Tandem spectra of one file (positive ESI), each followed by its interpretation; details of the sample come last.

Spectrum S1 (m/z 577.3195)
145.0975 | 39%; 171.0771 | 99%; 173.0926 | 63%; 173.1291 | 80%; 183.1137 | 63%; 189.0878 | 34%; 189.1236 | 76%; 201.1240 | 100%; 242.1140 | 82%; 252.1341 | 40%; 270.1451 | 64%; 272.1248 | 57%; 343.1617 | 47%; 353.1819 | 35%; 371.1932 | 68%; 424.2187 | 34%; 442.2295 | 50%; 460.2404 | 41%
[M+H]+ of C24H44N6O10; probably CC(NC(=O)C(NC(=O)C(CO)NC(=O)C(NC(=O)C(N)C(C)C)C(C)O)C(C)O)C(=O)NC(C(=O)O)C(C)C or a near isomer. Likely class: Carboxylic acids and derivatives. Observed at 1.1 min.
Possible structures for C24H44N6O10 [M+H]+ (probability): CC(NC(=O)C(NC(=O)C(CO)NC(=O)C(NC(=O)C(N)C(C)C)C(C)O)C(C)O)C(=O)NC(C(=O)O)C(C)C: 0.71; other: 0.29
Peak assignments: m/z 460.2404 C19H34N5O8+; m/z 442.2295 C19H32N5O7+; m/z 424.2187 C18H34NO10+; m/z 272.1248 C11H18N3O5+; m/z 270.1451 C12H20N3O4+; m/z 242.1140 C10H16N3O4+; m/z 201.1240 C9H17N2O3+; m/z 189.1236 C8H17N2O3+; m/z 189.0878 C7H13N2O4+; m/z 183.1137 C9H15N2O2+; m/z 173.1291 C8H17N2O2+; m/z 173.0926 C7H13N2O3+; m/z 171.0771 C7H11N2O3+; m/z 145.0975 C6H13N2O2+

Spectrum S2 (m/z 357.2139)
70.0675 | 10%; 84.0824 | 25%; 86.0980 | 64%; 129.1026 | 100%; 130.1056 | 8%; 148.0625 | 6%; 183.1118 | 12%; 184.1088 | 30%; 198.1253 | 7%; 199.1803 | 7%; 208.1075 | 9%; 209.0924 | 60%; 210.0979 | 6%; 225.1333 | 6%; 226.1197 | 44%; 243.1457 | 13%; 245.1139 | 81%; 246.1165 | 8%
Tentative composition C16H29N4O5+. Observed at 1.2 min.
Peak assignments: m/z 245.1139 C10H17N2O5+; m/z 243.1457 C10H19N4O3+; m/z 226.1197 C10H16N3O3+; m/z 209.0924 C10H13N2O3+; m/z 208.1075 C10H14N3O2+; m/z 199.1803 C11H23N2O+; m/z 198.1253 C9H16N3O2+; m/z 184.1088 C8H14N3O2+

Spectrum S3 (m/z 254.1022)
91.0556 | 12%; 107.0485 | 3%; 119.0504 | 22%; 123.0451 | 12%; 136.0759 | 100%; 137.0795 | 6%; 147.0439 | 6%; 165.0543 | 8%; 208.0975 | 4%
Tentatively N-Lactoyl-tyrosine (N-Lac-Tyr), CC(O)C(=O)NC(Cc1ccc(O)cc1)C(=O)O (C12H15NO5, [M+H]+). Observed at 1.5 min.
Possible structures for C12H15NO5 [M+H]+ (probability): N-Lactoyl-tyrosine (N-Lac-Tyr), CC(O)C(=O)NC(Cc1ccc(O)cc1)C(=O)O: 0.67; other: 0.33
Peak assignments: m/z 165.0543 C9H9O3+; m/z 147.0439 C9H7O2+; m/z 136.0759 C8H10NO+; m/z 123.0451 C7H7O2+; m/z 119.0504 C8H7O+; m/z 91.0556 C7H7+

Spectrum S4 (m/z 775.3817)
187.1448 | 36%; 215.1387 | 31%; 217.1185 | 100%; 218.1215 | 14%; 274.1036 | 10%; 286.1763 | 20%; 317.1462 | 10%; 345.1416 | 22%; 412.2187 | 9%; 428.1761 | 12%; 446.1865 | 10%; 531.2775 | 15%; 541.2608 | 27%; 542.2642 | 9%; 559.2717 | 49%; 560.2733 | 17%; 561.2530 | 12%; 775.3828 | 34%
C32H55N8O14+; most likely C32H54N8O14 as [M+H]+. No structure assigned. Observed at 1.8 min.
Peak assignments: m/z 775.3828 C32H55N8O14+ precursor; m/z 286.1763 C13H24N3O4+; m/z 274.1036 C10H16N3O6+; m/z 217.1185 C9H17N2O4+; m/z 187.1448 C9H19N2O2+

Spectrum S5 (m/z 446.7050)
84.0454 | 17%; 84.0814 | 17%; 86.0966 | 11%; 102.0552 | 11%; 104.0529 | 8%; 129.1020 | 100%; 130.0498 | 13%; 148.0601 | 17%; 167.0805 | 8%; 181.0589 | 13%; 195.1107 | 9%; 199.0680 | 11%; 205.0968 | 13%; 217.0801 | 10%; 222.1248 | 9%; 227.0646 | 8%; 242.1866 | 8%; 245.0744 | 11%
Low-mass fragments fit 130.0498 C5H8NO3+, 102.0552 C4H8NO2+, 86.0966 C5H12N+, 84.0814 C5H10N+, 84.0454 C4H6NO+. Observed at 2.7 min.

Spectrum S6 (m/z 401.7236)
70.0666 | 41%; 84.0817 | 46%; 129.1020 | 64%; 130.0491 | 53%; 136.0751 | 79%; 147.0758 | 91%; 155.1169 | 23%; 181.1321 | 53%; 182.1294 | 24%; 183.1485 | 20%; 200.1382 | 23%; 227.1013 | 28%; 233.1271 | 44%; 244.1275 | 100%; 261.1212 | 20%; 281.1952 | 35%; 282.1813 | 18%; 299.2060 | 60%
Low-mass fragments fit 84.0817 C5H10N+. Observed at 2.8 min.

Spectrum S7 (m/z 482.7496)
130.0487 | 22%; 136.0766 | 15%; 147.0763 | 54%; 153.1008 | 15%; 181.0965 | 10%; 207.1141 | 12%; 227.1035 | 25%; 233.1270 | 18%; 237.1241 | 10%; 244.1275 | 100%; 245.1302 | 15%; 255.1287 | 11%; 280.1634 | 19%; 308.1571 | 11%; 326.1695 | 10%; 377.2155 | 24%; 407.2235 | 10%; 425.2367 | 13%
Low-mass fragments fit 147.0763 C5H11N2O3+, 136.0766 C8H10NO+. Observed at 2.8 min.

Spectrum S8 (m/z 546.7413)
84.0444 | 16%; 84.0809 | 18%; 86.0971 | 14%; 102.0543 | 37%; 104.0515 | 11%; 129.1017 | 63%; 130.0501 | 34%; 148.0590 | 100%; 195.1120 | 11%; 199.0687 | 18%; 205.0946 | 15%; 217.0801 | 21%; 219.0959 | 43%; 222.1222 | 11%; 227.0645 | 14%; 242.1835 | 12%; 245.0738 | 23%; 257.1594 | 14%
Low-mass fragments fit 130.0501 C5H8NO3+, 102.0543 C4H8NO2+, 86.0971 C5H12N+, 84.0809 C5H10N+, 84.0444 C4H6NO+. Observed at 3.1 min.

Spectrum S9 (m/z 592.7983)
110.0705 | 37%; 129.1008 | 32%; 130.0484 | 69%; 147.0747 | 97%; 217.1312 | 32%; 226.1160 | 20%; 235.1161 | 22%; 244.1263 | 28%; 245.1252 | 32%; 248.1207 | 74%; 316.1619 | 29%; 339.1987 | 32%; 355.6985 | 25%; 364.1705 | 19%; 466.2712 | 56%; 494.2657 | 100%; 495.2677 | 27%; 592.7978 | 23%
Unassigned. Observed at 3.1 min.

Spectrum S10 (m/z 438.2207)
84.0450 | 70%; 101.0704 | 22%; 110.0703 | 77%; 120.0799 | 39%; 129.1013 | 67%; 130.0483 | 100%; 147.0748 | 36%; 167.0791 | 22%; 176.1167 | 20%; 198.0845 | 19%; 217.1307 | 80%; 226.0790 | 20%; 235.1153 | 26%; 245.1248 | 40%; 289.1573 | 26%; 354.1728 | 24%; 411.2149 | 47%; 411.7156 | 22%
Low-mass fragments fit 101.0704 C4H9N2O+, 84.0450 C4H6NO+. Observed at 3.1 min.

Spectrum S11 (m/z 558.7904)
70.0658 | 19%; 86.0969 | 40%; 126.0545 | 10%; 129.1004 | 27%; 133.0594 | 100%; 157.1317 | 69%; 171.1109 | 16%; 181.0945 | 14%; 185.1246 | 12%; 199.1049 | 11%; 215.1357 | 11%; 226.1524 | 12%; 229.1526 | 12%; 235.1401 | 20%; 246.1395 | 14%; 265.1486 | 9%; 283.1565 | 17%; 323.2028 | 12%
Low-mass fragments fit 86.0969 C5H12N+, 70.0658 C4H8N+. Observed at 3.2 min.

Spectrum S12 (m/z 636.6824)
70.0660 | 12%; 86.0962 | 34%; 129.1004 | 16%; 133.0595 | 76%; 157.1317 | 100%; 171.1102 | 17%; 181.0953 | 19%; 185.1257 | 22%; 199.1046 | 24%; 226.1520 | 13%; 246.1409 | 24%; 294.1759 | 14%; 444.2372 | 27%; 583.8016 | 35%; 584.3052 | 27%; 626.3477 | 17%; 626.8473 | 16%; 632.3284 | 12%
Low-mass fragments fit 86.0962 C5H12N+, 70.0660 C4H8N+. Observed at 3.3 min.

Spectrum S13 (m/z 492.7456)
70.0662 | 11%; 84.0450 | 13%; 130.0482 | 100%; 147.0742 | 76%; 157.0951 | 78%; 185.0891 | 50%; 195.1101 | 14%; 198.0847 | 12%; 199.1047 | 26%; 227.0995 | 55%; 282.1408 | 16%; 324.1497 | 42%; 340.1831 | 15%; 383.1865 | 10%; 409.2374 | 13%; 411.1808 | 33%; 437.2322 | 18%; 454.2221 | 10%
Low-mass fragments fit 84.0450 C4H6NO+, 70.0662 C4H8N+. Observed at 3.3 min.

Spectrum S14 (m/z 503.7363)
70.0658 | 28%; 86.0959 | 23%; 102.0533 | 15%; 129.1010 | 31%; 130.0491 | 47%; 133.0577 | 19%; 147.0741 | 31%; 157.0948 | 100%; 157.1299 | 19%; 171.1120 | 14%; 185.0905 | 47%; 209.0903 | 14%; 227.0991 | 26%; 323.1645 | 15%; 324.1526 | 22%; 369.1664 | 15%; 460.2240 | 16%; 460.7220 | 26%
Low-mass fragments fit 86.0959 C5H12N+, 70.0658 C4H8N+. Observed at 3.3 min.

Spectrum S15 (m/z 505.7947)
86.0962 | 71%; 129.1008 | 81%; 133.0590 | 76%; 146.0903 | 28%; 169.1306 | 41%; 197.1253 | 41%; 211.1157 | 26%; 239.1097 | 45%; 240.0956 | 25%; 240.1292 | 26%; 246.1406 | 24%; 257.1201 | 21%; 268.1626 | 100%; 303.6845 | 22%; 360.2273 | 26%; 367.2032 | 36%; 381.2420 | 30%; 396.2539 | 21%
Low-mass fragments fit 86.0962 C5H12N+. Observed at 3.4 min.

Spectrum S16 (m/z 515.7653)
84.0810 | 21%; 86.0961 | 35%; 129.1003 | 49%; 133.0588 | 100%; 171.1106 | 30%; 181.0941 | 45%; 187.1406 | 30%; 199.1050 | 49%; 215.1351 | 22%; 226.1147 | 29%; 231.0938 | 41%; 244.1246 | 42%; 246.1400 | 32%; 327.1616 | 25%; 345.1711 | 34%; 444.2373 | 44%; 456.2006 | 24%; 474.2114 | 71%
Low-mass fragments fit 86.0961 C5H12N+, 84.0810 C5H10N+. Observed at 3.5 min.

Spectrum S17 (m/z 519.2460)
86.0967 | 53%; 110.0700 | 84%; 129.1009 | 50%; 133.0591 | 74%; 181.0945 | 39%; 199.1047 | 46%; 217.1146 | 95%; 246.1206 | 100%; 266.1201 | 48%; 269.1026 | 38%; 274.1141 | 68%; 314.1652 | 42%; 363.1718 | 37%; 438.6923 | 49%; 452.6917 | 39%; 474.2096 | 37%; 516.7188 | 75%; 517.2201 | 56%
Low-mass fragments fit 86.0967 C5H12N+. Observed at 3.5 min.

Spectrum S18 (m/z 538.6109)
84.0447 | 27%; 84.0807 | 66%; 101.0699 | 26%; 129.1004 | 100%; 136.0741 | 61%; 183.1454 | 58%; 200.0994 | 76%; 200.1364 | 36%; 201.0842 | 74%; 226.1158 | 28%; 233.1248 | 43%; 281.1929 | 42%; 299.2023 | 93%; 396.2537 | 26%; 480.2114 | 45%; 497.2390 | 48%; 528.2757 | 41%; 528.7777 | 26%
Low-mass fragments fit 84.0807 C5H10N+, 84.0447 C4H6NO+. Observed at 3.5 min.

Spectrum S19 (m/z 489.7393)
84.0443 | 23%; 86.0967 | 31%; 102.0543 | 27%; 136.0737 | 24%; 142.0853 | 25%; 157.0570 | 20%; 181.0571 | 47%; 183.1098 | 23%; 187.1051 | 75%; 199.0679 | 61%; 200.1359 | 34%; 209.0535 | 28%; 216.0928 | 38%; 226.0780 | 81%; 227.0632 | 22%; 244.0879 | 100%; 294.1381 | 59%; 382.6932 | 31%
Low-mass fragments fit 86.0967 C5H12N+, 84.0443 C4H6NO+. Observed at 3.6 min.

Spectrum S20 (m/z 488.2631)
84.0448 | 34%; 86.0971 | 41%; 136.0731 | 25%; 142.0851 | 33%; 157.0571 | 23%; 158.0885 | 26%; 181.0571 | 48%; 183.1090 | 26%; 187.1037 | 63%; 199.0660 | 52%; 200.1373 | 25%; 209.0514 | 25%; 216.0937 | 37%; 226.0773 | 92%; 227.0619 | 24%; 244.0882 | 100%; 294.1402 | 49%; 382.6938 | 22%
Low-mass fragments fit 86.0971 C5H12N+, 84.0448 C4H6NO+. Observed at 3.6 min.

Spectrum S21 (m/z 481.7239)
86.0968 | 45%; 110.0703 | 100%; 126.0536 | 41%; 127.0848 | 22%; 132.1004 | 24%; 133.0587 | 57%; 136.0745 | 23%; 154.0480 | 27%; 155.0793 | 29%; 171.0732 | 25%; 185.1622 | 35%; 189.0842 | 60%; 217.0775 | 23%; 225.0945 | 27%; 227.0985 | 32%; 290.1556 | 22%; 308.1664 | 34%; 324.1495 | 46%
Low-mass fragments fit 86.0968 C5H12N+. Observed at 3.6 min.

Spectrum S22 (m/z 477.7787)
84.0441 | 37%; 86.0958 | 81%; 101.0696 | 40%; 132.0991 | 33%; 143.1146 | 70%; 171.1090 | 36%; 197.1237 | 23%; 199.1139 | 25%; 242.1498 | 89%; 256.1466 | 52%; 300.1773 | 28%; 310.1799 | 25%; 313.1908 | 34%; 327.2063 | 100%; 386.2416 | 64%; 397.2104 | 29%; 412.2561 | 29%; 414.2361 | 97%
Low-mass fragments fit 86.0958 C5H12N+, 84.0441 C4H6NO+. Observed at 3.7 min.

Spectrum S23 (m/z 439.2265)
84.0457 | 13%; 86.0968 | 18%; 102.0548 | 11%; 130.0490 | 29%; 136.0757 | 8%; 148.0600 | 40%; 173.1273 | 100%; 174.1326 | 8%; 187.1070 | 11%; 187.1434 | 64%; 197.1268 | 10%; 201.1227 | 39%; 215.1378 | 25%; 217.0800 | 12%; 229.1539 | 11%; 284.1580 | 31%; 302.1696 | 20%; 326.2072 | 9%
Low-mass fragments fit 102.0548 C4H8NO2+, 86.0968 C5H12N+, 84.0457 C4H6NO+. Observed at 3.8 min.

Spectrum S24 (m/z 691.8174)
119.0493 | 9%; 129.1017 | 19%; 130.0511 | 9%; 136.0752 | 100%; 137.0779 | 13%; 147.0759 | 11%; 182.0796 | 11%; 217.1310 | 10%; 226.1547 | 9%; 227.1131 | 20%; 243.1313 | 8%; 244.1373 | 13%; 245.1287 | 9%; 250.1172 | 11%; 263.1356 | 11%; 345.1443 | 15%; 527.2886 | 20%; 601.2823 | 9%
Low-mass fragments fit 130.0511 C5H8NO3+. Observed at 3.9 min.

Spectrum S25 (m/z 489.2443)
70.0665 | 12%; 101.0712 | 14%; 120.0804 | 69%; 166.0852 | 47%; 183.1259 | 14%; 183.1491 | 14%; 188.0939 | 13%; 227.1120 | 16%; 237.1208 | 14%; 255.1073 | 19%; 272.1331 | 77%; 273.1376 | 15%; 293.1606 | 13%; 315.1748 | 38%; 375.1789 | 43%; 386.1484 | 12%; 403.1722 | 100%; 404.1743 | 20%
Low-mass fragments fit 120.0804 C8H10N+, 101.0712 C4H9N2O+. Observed at 3.9 min.

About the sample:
Source given for the study: food metagenome
MS platform: maXis
Study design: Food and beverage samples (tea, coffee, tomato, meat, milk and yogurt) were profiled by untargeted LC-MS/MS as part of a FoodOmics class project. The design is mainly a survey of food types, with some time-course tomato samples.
Sample metadata: extract: ethanol; method: C18 reversed-phase UHPLC, maXis Impact, positive mode; material: yogurt
Title: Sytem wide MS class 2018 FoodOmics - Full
Keywords: GFOP, MS course project, food, beverage, tomato, tea
Repository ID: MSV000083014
